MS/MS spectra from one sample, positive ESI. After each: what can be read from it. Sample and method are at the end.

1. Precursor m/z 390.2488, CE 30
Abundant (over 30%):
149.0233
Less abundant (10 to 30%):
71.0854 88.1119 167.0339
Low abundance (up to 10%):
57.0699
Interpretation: Small ions: 88.1119 C5H14N+, 71.0854 C5H11+, 57.0699 C4H9+. No confident formula. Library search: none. Retention 16.2 min.

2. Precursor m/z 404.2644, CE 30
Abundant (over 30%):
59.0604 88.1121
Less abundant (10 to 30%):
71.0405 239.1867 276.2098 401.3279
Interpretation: Small ions: 88.1121 C5H14N+, 59.0604 C2H7N2+. No confident formula. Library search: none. Retention 16.2 min.

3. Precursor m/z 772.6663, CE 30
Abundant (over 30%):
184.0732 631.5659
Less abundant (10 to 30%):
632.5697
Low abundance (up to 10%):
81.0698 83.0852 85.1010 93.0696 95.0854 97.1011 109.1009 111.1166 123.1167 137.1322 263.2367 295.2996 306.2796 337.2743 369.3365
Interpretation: Small ions: 109.1009 C8H13+, 95.0854 C7H11+, 81.0698 C6H9+. No confident formula. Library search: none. The spectrum may be mixed. Retention 16.2 min.

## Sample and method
Organism: Caenorhabditis elegans
Instrument: Thermo Orbitrap ID-X Tribrid
This injection: time: day 1 adult; material: whole worms (day 1 adults); method: positive mode lipidomics, C18; genotype: osm-8(dr170) ptr-23(dr180) double mutant; medium: NGM plates with OP50, 51 mM NaCl; chromatography: Reversed phase; Thermo Accucore Vanquish C18+ UHPLC (100 x 2.1mm, 1.5um)
Dataset: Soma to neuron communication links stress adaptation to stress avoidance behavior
